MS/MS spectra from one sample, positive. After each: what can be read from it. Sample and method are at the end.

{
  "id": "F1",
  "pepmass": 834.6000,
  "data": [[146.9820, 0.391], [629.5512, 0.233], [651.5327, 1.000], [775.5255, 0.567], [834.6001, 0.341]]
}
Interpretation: Neutral losses: C3H9N to 775.5255. Best ion formula, uncertain: C46H86NNaO8P+. Likely class: Glycerophospholipids. Observed at 21.4 min.

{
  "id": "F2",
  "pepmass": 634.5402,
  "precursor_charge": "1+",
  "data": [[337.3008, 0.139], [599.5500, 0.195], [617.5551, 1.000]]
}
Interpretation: Best ion formula, uncertain: C39H72NO5+. Some main peaks are unassigned, so the spectrum may be mixed. Observed at 21.5 min.

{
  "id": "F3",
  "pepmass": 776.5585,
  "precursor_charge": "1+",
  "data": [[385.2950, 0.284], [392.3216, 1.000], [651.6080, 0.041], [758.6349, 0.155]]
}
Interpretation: Best ion formula, uncertain: C45H79NO7P+. Likely class: Glycerophospholipids. This scan alone may not settle the call. Observed at 21.5 min.

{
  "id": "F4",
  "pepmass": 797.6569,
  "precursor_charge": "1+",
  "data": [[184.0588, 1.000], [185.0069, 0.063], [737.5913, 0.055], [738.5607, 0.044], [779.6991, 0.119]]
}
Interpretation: Best ion formula, uncertain: C46H90N2O6P+. This scan alone may not settle the call. Observed at 21.6 min.

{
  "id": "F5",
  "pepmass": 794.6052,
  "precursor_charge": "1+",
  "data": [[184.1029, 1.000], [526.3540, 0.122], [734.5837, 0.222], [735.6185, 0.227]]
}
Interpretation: Neutral losses: C2H4O2 to 734.5837. Best ion formula, uncertain: C46H85NO7P+. Observed at 21.6 min.

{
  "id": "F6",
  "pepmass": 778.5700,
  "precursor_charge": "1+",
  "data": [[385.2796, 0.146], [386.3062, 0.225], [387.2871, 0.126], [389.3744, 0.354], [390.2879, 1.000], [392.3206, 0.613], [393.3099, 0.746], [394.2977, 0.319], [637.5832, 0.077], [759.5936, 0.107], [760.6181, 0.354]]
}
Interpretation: Best ion formula, uncertain: C45H81NO7P+. This scan alone may not settle the call. Observed at 21.6 min.

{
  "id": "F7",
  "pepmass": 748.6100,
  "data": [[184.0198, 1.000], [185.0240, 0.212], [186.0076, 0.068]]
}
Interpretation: Best ion formula, uncertain: C42H85NO7P+. What was isolated is the M+2 isotope of that ion. Observed at 21.7 min.

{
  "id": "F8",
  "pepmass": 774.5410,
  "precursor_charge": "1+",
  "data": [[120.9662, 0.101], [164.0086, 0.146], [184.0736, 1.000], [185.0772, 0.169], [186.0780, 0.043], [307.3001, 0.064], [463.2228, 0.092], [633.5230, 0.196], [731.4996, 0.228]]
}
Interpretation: Neutral losses: C2H8NO4P to 633.5230. Best ion formula, uncertain: C43H78NNaO7P+. This scan alone may not settle the call. Observed at 21.9 min.

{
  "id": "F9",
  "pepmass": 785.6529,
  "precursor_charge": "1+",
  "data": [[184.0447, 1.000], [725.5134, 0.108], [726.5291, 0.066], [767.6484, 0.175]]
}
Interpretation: Ion C45H90N2O6P+, likely [M+H]+ of C45H89N2O6P; structure open. This scan alone may not settle the call. Observed at 22.0 min.

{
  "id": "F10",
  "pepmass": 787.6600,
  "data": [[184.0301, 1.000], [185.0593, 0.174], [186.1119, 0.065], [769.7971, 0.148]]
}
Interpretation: Best ion formula, uncertain: C45H90N2O6P+. What was isolated is the M+2 isotope of that ion. Observed at 22.0 min.

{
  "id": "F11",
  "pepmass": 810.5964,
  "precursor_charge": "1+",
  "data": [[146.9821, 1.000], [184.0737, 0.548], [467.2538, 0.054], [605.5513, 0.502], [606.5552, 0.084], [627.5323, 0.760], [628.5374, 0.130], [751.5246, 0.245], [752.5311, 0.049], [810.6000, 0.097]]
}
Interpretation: Neutral losses: C3H9N to 751.5246. Best ion formula, uncertain: C44H86NNaO8P+. This scan alone may not settle the call. Observed at 22.0 min.

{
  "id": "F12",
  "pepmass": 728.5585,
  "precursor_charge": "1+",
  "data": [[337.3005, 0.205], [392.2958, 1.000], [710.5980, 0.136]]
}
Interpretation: Best ion formula, uncertain: C41H79NO7P+. This scan alone may not settle the call. Observed at 22.1 min.

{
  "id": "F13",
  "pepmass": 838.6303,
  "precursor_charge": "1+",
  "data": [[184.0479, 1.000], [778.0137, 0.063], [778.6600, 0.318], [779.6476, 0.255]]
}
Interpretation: Best ion formula, uncertain: C48H89NO8P+. This scan alone may not settle the call. Observed at 22.3 min.

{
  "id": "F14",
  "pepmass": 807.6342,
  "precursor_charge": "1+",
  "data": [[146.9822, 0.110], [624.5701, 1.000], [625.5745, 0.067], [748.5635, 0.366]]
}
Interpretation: Neutral losses: C3H9N to 748.5635. A weak lead: SM 40:2;O2, C45H89N2O6P, [M+Na]+. Observed at 22.3 min.

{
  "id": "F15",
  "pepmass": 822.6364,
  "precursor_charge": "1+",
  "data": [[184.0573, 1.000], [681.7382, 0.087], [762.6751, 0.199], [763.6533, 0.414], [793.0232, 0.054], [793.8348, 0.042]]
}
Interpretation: Best ion formula, uncertain: C48H89NO7P+. This scan alone may not settle the call. Observed at 22.4 min.

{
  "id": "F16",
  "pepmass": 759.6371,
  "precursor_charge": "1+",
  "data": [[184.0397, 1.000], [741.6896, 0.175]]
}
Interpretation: Best ion formula, uncertain: C43H88N2O6P+. Observed at 22.4 min.

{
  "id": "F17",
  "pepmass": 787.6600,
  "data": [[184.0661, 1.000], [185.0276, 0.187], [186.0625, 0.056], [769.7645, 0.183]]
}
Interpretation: Best ion formula, uncertain: C45H90N2O6P+. What was isolated is the M+2 isotope of that ion. Observed at 22.4 min.

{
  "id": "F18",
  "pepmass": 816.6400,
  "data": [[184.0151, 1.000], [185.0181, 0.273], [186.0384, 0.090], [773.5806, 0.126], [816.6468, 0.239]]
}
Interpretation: A weak lead: PC 38:2, C46H88NO8P, [M+H]+. What was isolated is the M+2 isotope of that ion. Observed at 22.5 min.

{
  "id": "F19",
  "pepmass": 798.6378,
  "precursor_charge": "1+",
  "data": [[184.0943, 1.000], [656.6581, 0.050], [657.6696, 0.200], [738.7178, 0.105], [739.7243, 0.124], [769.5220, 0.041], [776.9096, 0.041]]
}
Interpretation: Best ion formula, uncertain: C46H89NO7P+. This scan alone may not settle the call. Observed at 22.5 min.

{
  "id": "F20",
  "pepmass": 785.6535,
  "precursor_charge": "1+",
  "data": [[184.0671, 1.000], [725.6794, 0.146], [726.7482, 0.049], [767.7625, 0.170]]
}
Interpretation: Composition C45H90N2O6P+; not identified further. Some main peaks are unassigned, so the spectrum may be mixed. Observed at 22.5 min.

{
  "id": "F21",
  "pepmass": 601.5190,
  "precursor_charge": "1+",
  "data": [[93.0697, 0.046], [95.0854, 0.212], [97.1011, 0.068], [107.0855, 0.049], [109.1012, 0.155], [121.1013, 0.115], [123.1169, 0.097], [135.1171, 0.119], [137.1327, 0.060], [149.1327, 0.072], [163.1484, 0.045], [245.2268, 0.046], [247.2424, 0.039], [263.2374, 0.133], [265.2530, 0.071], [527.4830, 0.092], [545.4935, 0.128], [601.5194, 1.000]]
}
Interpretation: Best ion formula, uncertain: C39H69O4+. Observed at 22.5 min.

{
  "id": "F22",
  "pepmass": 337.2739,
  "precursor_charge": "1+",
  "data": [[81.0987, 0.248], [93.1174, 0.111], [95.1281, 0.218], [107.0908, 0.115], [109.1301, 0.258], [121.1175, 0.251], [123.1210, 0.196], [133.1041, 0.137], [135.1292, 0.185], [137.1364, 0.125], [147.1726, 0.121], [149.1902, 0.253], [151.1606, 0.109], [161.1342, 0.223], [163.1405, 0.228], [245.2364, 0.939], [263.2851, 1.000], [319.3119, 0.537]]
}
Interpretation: Composition C21H37O3+; not identified further. This scan alone may not settle the call. Observed at 22.5 min.

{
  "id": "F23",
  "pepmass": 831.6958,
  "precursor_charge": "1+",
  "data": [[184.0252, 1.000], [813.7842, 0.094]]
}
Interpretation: Best ion formula, uncertain: C47H96N2O7P+. This scan alone may not settle the call. Observed at 22.6 min.

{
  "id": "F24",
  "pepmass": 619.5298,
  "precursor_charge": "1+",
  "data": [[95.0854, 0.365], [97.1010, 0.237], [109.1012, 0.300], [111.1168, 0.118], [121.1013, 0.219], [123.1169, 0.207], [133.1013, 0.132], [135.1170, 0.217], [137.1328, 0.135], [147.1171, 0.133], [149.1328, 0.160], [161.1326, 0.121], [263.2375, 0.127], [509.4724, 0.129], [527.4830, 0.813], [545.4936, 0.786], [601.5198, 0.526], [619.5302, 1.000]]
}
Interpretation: Neutral losses: H2O to 601.5198. Ion C39H71O5+, likely [M+H]+ of C39H70O5; structure open. Observed at 22.6 min.

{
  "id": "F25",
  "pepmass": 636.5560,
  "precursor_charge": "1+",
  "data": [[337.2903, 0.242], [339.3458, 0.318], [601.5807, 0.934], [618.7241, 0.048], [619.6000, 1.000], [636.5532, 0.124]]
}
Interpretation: Reads as inorganic or metal-containing ion. Observed at 22.7 min.

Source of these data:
MS platform: LTQ Velos ETD
Study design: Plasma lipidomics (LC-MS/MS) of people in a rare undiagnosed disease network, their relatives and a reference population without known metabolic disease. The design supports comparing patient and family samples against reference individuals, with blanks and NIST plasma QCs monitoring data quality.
Run type: pooled QC
Method: LC-MS/MS lipidomics positive mode
Data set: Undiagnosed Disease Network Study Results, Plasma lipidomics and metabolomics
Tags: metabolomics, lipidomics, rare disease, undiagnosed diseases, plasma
